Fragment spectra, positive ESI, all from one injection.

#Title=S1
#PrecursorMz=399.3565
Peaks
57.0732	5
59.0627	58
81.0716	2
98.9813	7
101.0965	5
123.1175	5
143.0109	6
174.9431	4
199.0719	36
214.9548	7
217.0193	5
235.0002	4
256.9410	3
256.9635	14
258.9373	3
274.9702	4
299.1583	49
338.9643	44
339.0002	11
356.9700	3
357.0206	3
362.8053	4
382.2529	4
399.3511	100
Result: Fragments with one fitting formula: 123.1175 C9H15+, 101.0965 C6H13O+. Retention time: 210 s.

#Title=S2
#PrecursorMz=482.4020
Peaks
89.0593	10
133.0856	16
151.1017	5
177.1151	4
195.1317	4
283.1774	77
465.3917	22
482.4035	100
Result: Composition C25H56NO7+; not identified further. A better scan would help confirm this. Retention time: 266 s.

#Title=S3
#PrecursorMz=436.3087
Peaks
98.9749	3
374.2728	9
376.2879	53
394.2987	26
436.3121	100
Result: Mass differences fit C2H2O to 394.2987, C2H4O2 to 376.2879. Ranked ion formulas (unconfirmed): C22H46NO5S+ 0.20. Retention time: 272 s.

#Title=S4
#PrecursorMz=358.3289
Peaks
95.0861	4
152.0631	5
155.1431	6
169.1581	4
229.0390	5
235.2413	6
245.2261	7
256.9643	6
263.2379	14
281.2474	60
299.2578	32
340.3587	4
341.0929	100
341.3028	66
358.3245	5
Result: Mass differences fit NH3 to 341.3028, C3H9N to 299.2578. Fragments with one fitting formula: 155.1431 C10H19O+. Retention time: 214 s.

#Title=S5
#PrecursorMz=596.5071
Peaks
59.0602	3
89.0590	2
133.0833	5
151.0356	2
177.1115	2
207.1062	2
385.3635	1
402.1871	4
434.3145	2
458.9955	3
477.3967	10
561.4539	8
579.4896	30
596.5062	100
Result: Composition C32H70NO8+; not identified further. A better scan would help confirm this. Retention time: 265 s.

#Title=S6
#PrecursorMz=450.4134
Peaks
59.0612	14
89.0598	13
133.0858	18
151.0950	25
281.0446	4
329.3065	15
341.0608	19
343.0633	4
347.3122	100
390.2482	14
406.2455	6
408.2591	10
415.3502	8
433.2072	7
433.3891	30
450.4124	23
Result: Mass differences fit NH3 to 433.3891. Fragments with one fitting formula: 89.0598 C4H9O2+, 59.0612 C2H7N2+. Retention time: 231 s.

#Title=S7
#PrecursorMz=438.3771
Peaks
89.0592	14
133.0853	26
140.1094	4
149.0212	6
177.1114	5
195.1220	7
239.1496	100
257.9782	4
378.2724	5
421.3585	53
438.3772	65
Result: C23H52NO6+; most likely C23H48O6 as [M+NH4]+. No structure assigned. A better scan would help confirm this. Retention time: 261 s.
Chance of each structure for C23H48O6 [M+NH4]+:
- 0.31 2-[2-[2-[2-(2-tridecoxyethoxy)ethoxy]ethoxy]ethoxy]ethanol, CCCCCCCCCCCCCOCCOCCOCCOCCOCCO
- 0.69 not listed
Fragment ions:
- m/z 195.1220 C8H19O5+
- m/z 239.1496 C10H23O6+ loss of C13H29N
- m/z 438.3772 C23H52NO6+ (precursor)

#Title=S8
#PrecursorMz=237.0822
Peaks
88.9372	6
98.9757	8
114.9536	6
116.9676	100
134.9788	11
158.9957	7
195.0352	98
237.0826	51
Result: Likely calcium adduct ion: CaC8H21O3S+. Retention time: 265 s.

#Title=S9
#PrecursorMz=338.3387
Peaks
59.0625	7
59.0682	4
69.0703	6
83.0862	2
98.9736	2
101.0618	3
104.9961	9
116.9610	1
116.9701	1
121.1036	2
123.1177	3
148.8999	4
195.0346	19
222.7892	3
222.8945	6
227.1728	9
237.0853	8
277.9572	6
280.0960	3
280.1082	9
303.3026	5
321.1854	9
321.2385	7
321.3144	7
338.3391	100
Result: Mass differences fit NH3 to 321.3144, H2O + NH3 to 303.3026. Fragments with one fitting formula: 123.1177 C9H15+, 83.0862 C6H11+, 69.0703 C5H9+. Retention time: 214 s.

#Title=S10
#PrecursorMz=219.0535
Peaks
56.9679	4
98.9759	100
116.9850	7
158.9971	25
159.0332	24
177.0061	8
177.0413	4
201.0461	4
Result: Likely metal adduct ion. Retention time: 263 s.

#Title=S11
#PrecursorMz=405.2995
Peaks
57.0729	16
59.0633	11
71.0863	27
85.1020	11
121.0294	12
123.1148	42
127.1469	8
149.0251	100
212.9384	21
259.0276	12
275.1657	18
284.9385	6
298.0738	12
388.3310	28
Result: Fragments with one fitting formula: 85.1020 C6H13+, 71.0863 C5H11+. Retention time: 266 s.

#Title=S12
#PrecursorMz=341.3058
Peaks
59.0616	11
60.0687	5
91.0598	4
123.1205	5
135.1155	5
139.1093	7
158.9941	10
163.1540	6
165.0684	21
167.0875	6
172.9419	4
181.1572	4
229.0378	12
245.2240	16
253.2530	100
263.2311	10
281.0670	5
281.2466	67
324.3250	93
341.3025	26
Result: Tentative composition C21H41O3+. A better scan would help confirm this. Retention time: 242 s.
Fragment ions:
- m/z 253.2530 C17H33O+ loss of C4H8O2
- m/z 281.2466 C18H33O2+ loss of C3H8O
- m/z 341.3025 C21H41O3+ (precursor)

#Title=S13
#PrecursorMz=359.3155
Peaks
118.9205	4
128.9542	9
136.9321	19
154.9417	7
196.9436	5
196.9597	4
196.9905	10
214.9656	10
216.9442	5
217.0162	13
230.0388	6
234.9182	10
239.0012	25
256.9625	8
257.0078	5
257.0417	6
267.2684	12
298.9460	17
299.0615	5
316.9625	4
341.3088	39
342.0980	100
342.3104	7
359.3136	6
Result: Tentative composition C21H43O4+. A better scan would help confirm this. Much of the strong signal is not assigned to this ion. Retention time: 224 s.

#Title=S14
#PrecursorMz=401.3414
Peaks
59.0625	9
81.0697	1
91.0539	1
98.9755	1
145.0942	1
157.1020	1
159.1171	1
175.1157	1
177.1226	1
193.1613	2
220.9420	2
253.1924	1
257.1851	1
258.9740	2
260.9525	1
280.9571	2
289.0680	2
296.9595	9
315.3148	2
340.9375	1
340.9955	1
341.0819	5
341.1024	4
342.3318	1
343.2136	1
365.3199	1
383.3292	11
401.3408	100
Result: C27H45O2+; most likely C27H44O2 as [M+H]+. No structure assigned. Retention time: 230 s.

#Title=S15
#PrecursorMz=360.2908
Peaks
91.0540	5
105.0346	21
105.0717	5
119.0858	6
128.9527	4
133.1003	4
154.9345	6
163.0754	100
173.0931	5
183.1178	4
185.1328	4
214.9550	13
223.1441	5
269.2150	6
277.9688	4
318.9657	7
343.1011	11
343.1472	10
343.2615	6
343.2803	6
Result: Tentative composition C23H38NO2+. A better scan would help confirm this. Retention time: 233 s.
Fragment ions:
- m/z 91.0540 C7H7+
- m/z 119.0858 C9H11+
- m/z 133.1003 C10H13+
- m/z 163.0754 C10H11O2+ loss of C13H27N
- m/z 183.1178 C14H15+ loss of C9H23NO2
- m/z 185.1328 C14H17+ loss of C9H21NO2
- m/z 343.2615 C23H35O2+ loss of NH3

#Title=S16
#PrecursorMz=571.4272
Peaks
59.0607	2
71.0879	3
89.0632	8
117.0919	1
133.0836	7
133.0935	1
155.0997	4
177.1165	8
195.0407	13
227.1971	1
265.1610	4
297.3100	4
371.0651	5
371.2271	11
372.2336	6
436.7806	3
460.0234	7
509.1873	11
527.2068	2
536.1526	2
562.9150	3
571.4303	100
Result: Fragments with one fitting formula: 117.0919 C6H13O2+, 59.0607 C2H7N2+. Retention time: 221 s.

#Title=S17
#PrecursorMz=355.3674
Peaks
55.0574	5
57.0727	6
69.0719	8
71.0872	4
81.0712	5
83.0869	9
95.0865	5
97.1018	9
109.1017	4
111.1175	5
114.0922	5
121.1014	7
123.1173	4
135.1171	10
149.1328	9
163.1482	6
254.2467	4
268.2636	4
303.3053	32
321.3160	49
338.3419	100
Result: Tentative composition C22H47N2O+. Retention time: 271 s.
Fragment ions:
- m/z 95.0865 C7H11+
- m/z 97.1018 C7H13+
- m/z 109.1017 C8H13+
- m/z 111.1175 C8H15+
- m/z 114.0922 C6H12NO+
- m/z 121.1014 C9H13+
- m/z 123.1173 C9H15+
- m/z 135.1171 C10H15+
- m/z 149.1328 C11H17+
- m/z 163.1482 C12H19+ loss of C10H28N2O
- m/z 254.2467 C16H32NO+ loss of C6H15N
- m/z 268.2636 C17H34NO+ loss of C5H13N
- m/z 338.3419 C22H44NO+ loss of NH3

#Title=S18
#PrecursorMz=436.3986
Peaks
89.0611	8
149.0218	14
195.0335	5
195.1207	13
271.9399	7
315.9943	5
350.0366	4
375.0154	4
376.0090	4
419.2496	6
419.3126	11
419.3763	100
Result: Composition C24H54NO5+; not identified further. A better scan would help confirm this. Retention time: 225 s.

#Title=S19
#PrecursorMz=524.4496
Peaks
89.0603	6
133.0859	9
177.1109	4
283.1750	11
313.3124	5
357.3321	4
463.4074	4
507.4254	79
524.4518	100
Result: C28H62NO7+; most likely C28H58O7 as [M+NH4]+. No structure assigned. A better scan would help confirm this. Retention time: 212 s.
Chance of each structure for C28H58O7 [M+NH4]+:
- 0.44 CCCCCCCCCCCCCCCCOCCOCCOCCOCCOCCOCCO
- 0.56 not listed
Fragment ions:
- m/z 283.1750 C12H27O7+
- m/z 507.4254 C28H59O7+ loss of NH3
- m/z 524.4518 C28H62NO7+ (precursor)

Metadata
Sample origin: Mus musculus
Sample metadata: material: Retina; genotype: db/db diabetic; method: positive ion mode; health: diabetic
Project: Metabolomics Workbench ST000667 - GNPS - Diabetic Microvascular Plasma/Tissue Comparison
